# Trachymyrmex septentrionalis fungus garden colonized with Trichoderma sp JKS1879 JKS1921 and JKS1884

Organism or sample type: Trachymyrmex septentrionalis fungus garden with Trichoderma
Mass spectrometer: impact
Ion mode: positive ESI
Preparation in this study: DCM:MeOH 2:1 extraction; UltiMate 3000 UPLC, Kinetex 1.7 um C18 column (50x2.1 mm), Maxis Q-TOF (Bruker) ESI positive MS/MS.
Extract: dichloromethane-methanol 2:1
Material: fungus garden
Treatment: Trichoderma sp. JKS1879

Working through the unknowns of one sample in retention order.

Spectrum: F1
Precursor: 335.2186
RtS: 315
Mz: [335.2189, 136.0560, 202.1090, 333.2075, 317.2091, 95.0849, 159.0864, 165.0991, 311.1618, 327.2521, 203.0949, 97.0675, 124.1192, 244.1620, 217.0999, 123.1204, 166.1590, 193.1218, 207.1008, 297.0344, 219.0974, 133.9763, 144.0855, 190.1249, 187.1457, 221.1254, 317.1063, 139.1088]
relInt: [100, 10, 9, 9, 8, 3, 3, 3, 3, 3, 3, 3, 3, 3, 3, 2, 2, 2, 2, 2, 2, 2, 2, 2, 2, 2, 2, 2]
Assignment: Best ion formula, uncertain: C18H32NaO4+. This scan alone may not settle the call.

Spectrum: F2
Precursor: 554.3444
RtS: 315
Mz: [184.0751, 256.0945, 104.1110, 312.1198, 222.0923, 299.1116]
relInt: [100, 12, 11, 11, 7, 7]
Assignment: C26H53NO9P+; most likely C26H52NO9P as [M+H]+. No structure assigned. Likely class: Glycerophospholipids. (p = 0.98).
Ranked candidates for C26H52NO9P [M+H]+: CC(=O)OC(COCCCCCCCCCCCCCCCC(=O)O)COP(=O)([O-])OCC[N+](C)(C)C: 0.24; CCCCCCCCC1OC1CCCCCCCC(=O)OCC(COP(=O)([O-])OCC[N+](C)(C)C)OO (in silico): 0.05; not listed: 0.71
Peak assignments: 256.0945 = C8H19NO6P+; 222.0923 = C15H12NO+; 184.0751 = C5H15NO4P+

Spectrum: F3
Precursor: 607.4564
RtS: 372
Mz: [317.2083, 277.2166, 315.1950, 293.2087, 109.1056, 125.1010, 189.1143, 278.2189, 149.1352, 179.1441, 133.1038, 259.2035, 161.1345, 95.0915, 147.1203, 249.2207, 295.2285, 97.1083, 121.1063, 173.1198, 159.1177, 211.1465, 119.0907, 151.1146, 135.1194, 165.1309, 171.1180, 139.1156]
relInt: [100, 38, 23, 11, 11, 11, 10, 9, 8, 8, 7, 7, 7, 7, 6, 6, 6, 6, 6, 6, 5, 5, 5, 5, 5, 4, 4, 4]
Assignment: The ion is C36H63O7+. This ion alone may not settle the call.

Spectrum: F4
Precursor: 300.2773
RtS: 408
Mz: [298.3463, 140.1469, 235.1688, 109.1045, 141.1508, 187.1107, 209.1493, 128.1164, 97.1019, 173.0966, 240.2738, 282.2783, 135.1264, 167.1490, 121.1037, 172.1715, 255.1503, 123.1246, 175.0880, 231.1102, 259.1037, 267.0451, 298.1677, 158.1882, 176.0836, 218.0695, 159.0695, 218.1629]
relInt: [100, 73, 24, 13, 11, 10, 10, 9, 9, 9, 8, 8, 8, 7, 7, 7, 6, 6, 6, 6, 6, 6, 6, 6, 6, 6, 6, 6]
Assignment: By mass alone: 97.1019 C7H13+.

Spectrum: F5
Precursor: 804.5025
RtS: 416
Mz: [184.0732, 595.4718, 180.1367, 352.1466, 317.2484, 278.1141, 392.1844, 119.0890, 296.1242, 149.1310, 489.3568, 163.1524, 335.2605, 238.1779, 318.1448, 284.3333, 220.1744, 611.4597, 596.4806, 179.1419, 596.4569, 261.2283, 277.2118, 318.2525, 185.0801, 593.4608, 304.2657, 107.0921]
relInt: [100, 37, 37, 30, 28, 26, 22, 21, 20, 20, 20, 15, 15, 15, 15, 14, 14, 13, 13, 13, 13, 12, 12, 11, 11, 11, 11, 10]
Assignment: Not annotated.

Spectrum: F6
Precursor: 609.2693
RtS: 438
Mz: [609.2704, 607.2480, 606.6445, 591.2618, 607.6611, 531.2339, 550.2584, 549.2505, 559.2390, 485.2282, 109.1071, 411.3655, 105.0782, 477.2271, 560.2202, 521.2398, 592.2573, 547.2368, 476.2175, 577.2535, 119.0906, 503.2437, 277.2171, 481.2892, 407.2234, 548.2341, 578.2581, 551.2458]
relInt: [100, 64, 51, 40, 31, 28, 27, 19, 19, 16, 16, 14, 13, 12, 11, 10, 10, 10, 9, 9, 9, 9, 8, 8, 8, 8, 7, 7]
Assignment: Best ion formula, uncertain: C35H37N4O6+.

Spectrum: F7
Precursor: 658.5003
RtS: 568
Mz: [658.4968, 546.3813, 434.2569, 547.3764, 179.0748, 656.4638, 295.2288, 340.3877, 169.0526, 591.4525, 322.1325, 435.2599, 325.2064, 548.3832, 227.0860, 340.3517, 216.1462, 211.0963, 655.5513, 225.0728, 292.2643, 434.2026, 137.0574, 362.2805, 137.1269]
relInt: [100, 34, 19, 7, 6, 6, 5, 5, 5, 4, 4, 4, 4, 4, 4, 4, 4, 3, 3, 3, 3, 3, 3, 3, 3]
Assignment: Ranked ion formulas (unconfirmed): C40H68NO6+, score 0.12.
